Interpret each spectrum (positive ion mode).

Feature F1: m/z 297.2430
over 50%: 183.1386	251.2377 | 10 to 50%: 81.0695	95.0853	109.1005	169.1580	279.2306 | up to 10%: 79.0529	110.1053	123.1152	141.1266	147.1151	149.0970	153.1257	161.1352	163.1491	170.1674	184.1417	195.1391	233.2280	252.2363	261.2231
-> Composition C18H33O3+; not identified further. A better scan would help confirm this. tR 5.4 min.

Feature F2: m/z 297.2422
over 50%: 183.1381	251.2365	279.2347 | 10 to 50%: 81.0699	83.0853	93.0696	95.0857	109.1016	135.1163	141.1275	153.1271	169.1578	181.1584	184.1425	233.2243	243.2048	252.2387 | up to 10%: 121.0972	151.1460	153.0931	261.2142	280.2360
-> C18H33O3+; most likely C18H32O3 as [M+H]+. No structure assigned. (p = 0.83). tR 5.4 min.
Annotated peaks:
81.0699 C6H9+
83.0853 C6H11+
93.0696 C7H9+
95.0857 C7H11+
109.1016 C8H13+
135.1163 C10H15+
141.1275 C9H17O+
153.1271 C10H17O+
169.1578 C11H21O+
181.1584 C12H21O+
183.1381 C11H19O2+
251.2365 C17H31O+

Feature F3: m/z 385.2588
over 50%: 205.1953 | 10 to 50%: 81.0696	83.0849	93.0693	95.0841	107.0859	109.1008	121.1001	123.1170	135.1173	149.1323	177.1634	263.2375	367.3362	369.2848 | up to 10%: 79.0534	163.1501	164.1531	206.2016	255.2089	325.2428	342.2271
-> C21H37O6+; most likely C21H36O6 as [M+H]+. No structure assigned. (p = 0.84). tR 5.3 min.
Annotated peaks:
79.0534 C6H7+
81.0696 C6H9+
83.0849 C6H11+
93.0693 C7H9+
107.0859 C8H11+
109.1008 C8H13+
121.1001 C9H13+
123.1170 C9H15+
135.1173 C10H15+
149.1323 C11H17+
177.1634 C13H21+
205.1953 C15H25+
255.2089 C19H27+

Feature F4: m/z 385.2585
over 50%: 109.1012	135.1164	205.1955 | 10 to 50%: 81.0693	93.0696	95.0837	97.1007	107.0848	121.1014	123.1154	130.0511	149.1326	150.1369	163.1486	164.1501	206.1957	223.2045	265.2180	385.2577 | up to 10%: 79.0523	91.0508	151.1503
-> C21H37O6+; most likely C21H36O6 as [M+H]+. No structure assigned. (p = 0.83). tR 5.3 min.
Annotated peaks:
81.0693 C6H9+
93.0696 C7H9+
97.1007 C7H13+
107.0848 C8H11+
109.1012 C8H13+
121.1014 C9H13+
135.1164 C10H15+
149.1326 C11H17+
163.1486 C12H19+
223.2045 C15H27O+
385.2577 precursor

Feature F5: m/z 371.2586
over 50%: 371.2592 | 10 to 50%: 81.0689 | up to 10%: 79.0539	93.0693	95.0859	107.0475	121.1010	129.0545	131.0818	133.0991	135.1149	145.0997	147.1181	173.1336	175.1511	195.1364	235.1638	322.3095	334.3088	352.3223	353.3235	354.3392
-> Fragments with one fitting formula: 129.0545 C6H9O3+, 121.1010 C9H13+, 93.0693 C7H9+, 79.0539 C6H7+. No formula scored well. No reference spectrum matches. tR 5.2 min.

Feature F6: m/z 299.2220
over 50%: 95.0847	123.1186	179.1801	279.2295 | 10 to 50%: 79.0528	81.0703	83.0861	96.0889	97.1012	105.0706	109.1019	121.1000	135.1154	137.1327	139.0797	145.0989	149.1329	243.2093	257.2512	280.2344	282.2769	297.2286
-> Ion formula probably C17H31O4+. tR 5.3 min.

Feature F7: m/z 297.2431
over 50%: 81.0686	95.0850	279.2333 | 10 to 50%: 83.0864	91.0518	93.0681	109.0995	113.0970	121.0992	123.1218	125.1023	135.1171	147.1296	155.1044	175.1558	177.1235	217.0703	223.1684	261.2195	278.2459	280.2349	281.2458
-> Composition C18H33O3+; not identified further. Much of the strong signal is not assigned to this ion. tR 5.3 min.

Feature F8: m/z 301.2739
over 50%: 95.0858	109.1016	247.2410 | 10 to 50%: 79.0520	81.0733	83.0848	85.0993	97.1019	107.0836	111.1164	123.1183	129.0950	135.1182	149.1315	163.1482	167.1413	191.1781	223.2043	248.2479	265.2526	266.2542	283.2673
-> Composition C18H37O3+; not identified further. A better scan would help confirm this. tR 5.5 min.

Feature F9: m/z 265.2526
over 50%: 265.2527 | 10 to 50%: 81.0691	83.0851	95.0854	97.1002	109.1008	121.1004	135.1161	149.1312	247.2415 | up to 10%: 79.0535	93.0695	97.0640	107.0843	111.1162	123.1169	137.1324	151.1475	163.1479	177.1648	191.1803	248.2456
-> Composition C18H33O+; not identified further. Likely class: Fatty Acyls. (p = 1.00). tR 5.5 min.
Annotated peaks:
79.0535 C6H7+
81.0691 C6H9+
83.0851 C6H11+
93.0695 C7H9+
95.0854 C7H11+
97.0640 C6H9O+
97.1002 C7H13+
107.0843 C8H11+
109.1008 C8H13+
111.1162 C8H15+
121.1004 C9H13+
123.1169 C9H15+
135.1161 C10H15+
137.1324 C10H17+
149.1312 C11H17+
151.1475 C11H19+
163.1479 C12H19+
247.2415 C18H31+
265.2527 precursor

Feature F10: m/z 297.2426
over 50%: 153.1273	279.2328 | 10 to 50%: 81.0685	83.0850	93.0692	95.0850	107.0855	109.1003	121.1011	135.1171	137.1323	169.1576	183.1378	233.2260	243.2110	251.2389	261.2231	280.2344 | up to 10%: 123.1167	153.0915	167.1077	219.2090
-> C18H33O3+; most likely C18H32O3 as [M+H]+. No structure assigned. (p = 0.83). tR 5.4 min.
Annotated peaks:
83.0850 C6H11+
93.0692 C7H9+
95.0850 C7H11+
107.0855 C8H11+
109.1003 C8H13+
121.1011 C9H13+
123.1167 C9H15+
135.1171 C10H15+
137.1323 C10H17+
153.1273 C10H17O+
169.1576 C11H21O+
183.1378 C11H19O2+
219.2090 C16H27+
233.2260 C17H29+

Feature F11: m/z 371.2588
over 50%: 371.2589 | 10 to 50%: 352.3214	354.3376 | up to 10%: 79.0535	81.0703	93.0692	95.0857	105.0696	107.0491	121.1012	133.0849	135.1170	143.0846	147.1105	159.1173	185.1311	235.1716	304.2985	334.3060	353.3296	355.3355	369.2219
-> Ion formula probably C24H35O3+. tR 5.3 min.

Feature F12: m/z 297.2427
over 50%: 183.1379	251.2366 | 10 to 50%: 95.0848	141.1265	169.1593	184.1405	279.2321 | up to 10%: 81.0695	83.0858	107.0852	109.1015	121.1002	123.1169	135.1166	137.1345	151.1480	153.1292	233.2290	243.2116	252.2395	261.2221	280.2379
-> C18H33O3+; most likely C18H32O3 as [M+H]+. No structure assigned. (p = 0.89). tR 5.4 min.
Annotated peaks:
81.0695 C6H9+
83.0858 C6H11+
95.0848 C7H11+
109.1015 C8H13+
121.1002 C9H13+
123.1169 C9H15+
135.1166 C10H15+
141.1265 C9H17O+
183.1379 C11H19O2+
251.2366 C17H31O+

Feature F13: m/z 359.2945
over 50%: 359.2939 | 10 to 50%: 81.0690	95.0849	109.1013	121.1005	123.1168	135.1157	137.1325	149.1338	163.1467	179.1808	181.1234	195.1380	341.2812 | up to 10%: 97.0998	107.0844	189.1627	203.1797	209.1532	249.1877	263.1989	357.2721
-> [M+H-H2O]+ of C24H40O3; best candidate, uncertain: Lithocholic acid, CC(CCC(=O)O)C1CCC2C3CCC4CC(O)CCC4(C)C3CCC12C. Likely class: Steroids and steroid derivatives. (p = 0.58). tR 5.3 min.
Structure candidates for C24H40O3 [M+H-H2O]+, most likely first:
58% Lithocholic acid, CC(CCC(=O)O)C1CCC2C3CCC4CC(O)CCC4(C)C3CCC12C
4% CC(CCC(=O)O)C1CCC2C3CCC4CCCC(O)C4(C)C3CCC12C
3% 7alpha-Hydroxy-5beta-cholan-24-oic Acid, CC(CCC(=O)O)C1CCC2C3C(O)CC4CCCCC4(C)C3CCC12C
35% none of these
Annotated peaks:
81.0690 C6H9+
95.0849 C7H11+
107.0844 C8H11+
109.1013 C8H13+
121.1005 C9H13+
123.1168 C9H15+
135.1157 C10H15+
137.1325 C10H17+
163.1467 C12H19+
189.1627 C14H21+
195.1380 C12H19O2+
203.1797 C15H23+
209.1532 C13H21O2+
263.1989 C17H27O2+
359.2939 precursor

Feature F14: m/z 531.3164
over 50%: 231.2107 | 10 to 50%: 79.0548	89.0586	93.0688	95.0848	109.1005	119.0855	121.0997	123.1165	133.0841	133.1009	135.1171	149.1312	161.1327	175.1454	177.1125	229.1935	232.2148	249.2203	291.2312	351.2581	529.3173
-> C27H47O10+; most likely C27H46O10 as [M+H]+. No structure assigned. (p = 0.87). tR 5.2 min.
Annotated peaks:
79.0548 C6H7+
89.0586 C4H9O2+
93.0688 C7H9+
95.0848 C7H11+
109.1005 C8H13+
119.0855 C9H11+
123.1165 C9H15+
133.1009 C10H13+
135.1171 C10H15+
149.1312 C11H17+
161.1327 C12H17+
177.1125 C8H17O4+
229.1935 C17H25+
231.2107 C17H27+
249.2203 C17H29O+
291.2312 C19H31O2+

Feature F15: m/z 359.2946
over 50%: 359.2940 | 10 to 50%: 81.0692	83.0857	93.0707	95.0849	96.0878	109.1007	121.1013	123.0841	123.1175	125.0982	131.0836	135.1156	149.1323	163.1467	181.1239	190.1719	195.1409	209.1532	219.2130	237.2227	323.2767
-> Composition C24H39O2+; not identified further. tR 5.3 min.

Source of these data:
Source: Homo sapiens
Instrument: maXis
Sample: extract: 90% ethanol; material: feces (swab extract); method: RP C18 LC-MS/MS positive, maXis qTOF
Data set: AMG 500 antibiotics 09222016
Tags: Fecal, American Gut, antibiotic
Accession: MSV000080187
